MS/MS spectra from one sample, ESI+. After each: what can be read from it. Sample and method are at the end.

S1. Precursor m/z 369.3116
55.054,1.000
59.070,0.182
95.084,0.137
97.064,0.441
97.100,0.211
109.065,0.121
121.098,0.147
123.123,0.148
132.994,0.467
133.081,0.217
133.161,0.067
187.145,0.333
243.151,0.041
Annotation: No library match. Formula: undetermined. Fragments with one fitting formula: 97.100 C7H13+, 55.054 C4H7+. Elutes at 5.0 min.

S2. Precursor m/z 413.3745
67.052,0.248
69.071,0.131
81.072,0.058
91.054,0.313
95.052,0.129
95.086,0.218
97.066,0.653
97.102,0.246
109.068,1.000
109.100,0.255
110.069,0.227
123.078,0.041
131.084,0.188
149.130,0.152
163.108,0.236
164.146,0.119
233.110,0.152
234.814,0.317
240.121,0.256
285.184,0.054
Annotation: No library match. Formula: undetermined. Fragments with one fitting formula: 97.102 C7H13+, 95.086 C7H11+, 69.071 C5H9+. Elutes at 5.7 min.

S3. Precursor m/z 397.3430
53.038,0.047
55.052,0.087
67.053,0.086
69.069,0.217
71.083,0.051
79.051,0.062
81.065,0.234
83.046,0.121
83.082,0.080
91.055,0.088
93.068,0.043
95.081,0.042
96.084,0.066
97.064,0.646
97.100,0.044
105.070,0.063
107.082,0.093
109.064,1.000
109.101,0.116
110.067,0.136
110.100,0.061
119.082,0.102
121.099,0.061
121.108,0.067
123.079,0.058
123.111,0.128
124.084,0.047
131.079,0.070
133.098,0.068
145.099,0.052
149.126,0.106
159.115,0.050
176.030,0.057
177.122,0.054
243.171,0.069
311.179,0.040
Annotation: Ion formula probably C28H45O+. A better scan would help confirm this. Elutes at 5.2 min.
Assigned peaks: 145.099 C11H13+; 123.079 C8H11O+; 109.101 C8H13+; 109.064 C7H9O+; 105.070 C8H9+; 97.100 C7H13+; 97.064 C6H9O+; 91.055 C7H7+; 69.069 C5H9+; 67.053 C5H7+; 53.038 C4H5+
Structure candidates for C28H44O [M+H]+, most likely first: 17% CC(C)C(C)C=CC(C)C1CCC2C3CCC4=CC(=O)CCC4(C)C3CCC12C; 4% CCC(C=CCC1CCC2C3CCC4=CC(=O)CCC4(C)C3CCC12C)C(C)C; 3% CC(C)CC=CC(C)C1CCC2(C)C3CCC4=CC(=O)CCC4(C)C3CCC12C; 76% something else

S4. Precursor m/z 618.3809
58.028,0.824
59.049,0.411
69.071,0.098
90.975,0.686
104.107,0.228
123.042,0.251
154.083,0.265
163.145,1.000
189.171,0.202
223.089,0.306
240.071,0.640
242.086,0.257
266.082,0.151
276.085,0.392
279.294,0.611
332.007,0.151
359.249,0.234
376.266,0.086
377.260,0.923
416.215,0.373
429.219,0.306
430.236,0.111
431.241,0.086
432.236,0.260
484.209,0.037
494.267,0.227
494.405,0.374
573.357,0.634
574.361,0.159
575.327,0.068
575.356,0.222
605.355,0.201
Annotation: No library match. Formula: undetermined. Precursor loses CH3NO to 573.357. Fragments with one fitting formula: 104.107 C5H14NO+, 69.071 C5H9+, 59.049 C3H7O+, 58.028 C2H4NO+. Possible markers: 104.107 (choline). Elutes at 5.5 min.

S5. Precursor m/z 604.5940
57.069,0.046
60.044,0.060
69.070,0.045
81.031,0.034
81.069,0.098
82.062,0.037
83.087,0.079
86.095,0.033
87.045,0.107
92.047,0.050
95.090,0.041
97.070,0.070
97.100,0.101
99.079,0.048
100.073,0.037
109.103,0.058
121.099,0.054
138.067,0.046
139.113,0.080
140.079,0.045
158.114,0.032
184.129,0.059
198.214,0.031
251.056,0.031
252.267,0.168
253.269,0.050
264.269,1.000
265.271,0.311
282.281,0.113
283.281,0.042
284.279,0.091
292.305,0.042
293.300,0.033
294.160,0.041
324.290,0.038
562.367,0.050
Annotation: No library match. Formula: undetermined. Fragments with one fitting formula: 139.113 C9H15O+, 109.103 C8H13+, 97.100 C7H13+, 87.045 C4H7O2+, 83.087 C6H11+, 60.044 C2H6NO+. Elutes at 4.7 min.

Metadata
Species named by the depositors: Marine sponges, algae and tunicates
Study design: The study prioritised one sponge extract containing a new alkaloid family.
Run details: extract: n-BuOH partition of EtOH extract; material: marine sponge n-BuOH extract; method: UPLC-QTOF MS/MS, Agilent 6545
Dataset: Marine Specimens Lab
MassIVE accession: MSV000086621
